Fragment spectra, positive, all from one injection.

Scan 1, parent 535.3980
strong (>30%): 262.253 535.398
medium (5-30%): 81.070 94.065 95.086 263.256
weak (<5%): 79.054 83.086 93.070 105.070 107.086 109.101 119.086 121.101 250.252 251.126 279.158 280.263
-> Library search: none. No formula scored well. By mass alone: 121.101 C9H13+, 119.086 C9H11+, 109.101 C8H13+, 107.086 C8H11+, 105.070 C8H9+, 95.086 C7H11+, 94.065 C6H8N+, 93.070 C7H9+, 83.086 C6H11+, 81.070 C6H9+, 79.054 C6H7+. tR 13.4 min.

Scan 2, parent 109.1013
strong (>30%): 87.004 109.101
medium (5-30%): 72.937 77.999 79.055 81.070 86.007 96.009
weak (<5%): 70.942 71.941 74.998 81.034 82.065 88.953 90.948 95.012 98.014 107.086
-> Composition C8H13+; not identified further. A better scan would help confirm this. Much of the strong signal is not assigned to this ion. tR 13.5 min.

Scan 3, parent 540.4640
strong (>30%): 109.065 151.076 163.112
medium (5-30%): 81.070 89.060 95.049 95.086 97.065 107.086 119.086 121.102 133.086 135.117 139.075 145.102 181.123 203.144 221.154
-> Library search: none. Candidate ion formulas, none certain: C32H62NO5+ 0.84. If right, neutral C32H58O5, [M+NH4]+. Under C32H62NO5+: fragments: 221.154 C14H21O2+, 203.144 C14H19O+, 181.123 C11H17O2+, 163.112 C11H15O+, 151.076 C9H11O2+, 145.102 C11H13+, 139.075 C8H11O2+, 135.117 C10H15+, 121.102 C9H13+, 119.086 C9H11+, 109.065 C7H9O+, 107.086 C8H11+, 97.065 C6H9O+, 95.086 C7H11+, 95.049 C6H7O+, 81.070 C6H9+. tR 14.1 min.

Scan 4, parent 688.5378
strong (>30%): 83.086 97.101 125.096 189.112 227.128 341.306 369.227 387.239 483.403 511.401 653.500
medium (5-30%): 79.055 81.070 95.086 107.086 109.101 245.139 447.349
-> Tentative composition C38H74NO9+. tR 14.1 min.
Peak formulas, by exact mass: 653.500 = C38H69O8+ (H2O + NH3 lost); 511.401 = C30H55O6+; 483.403 = C29H55O5+; 387.239 = C20H35O7+; 369.227 = C20H33O6+; 341.306 = C21H41O3+; 245.139 = C12H21O5+; 227.128 = C12H19O4+; 189.112 = C9H17O4+; 125.096 = C8H13O+; 109.101 = C8H13+; 107.086 = C8H11+; 97.101 = C7H13+; 95.086 = C7H11+; 83.086 = C6H11+; 81.070 = C6H9+; 79.055 = C6H7+

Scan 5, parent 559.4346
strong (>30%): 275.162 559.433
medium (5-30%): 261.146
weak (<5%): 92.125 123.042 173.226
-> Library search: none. Candidate ion formulas, none certain: C33H60NaO5+ 0.09. tR 14.8 min.

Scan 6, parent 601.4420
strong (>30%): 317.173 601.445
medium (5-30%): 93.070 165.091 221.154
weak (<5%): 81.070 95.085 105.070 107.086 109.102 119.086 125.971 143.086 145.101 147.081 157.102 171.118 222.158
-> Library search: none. Candidate ion formulas, none certain: C32H61N2O8+ 0.19. By mass alone: 93.070 C7H9+. tR 14.8 min.

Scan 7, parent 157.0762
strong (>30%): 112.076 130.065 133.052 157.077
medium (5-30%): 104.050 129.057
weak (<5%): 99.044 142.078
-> Tentative composition C10H9N2+. tR 15.4 min.
Peak formulas, by exact mass: 157.077 = C10H9N2+ precursor; 130.065 = C9H8N+ (HCN lost); 129.057 = C9H7N+•; 104.050 = C7H6N+ (C3H3N lost)

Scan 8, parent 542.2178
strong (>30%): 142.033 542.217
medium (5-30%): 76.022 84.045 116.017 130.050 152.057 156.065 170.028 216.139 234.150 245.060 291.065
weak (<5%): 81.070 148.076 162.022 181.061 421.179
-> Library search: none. No formula scored well. By mass alone: 130.050 C5H8NO3+, 84.045 C4H6NO+, 81.070 C6H9+. Often a marker: 84.045 (glutamate or glutamine fragment); isomers are possible. tR 15.6 min.

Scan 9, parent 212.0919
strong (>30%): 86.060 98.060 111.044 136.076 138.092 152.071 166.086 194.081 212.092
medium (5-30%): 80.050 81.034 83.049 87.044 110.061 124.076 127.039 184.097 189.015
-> Composition C10H14NO4+; not identified further. A better scan would help confirm this. tR 16.0 min.
Peak formulas, by exact mass: 212.092 = C10H14NO4+ precursor; 194.081 = C10H12NO3+ (H2O lost); 184.097 = C9H14NO3+ (CO lost); 166.086 = C9H12NO2+ (CH2O2 lost); 152.071 = C8H10NO2+ (C2H4O2 lost); 138.092 = C8H12NO+ (C2H2O3 lost); 136.076 = C8H10NO+ (C2H4O3 lost); 127.039 = C6H7O3+ (C4H7NO lost); 124.076 = C7H10NO+ (C3H4O3 lost); 111.044 = C6H7O2+; 110.061 = C6H8NO+; 98.060 = C5H8NO+; 87.044 = C4H7O2+; 86.060 = C4H8NO+; 83.049 = C5H7O+; 81.034 = C5H5O+; 80.050 = C5H6N+

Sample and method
Sample origin: Solanum lycopersicum
Instrument: Q Exactive
Study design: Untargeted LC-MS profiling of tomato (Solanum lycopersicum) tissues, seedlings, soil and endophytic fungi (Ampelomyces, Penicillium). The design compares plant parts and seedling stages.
Material: Mesocarp
Method: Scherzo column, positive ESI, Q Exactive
Extract: methanol-water (1:1)
Project: Tomato Endophyte Positive Mode
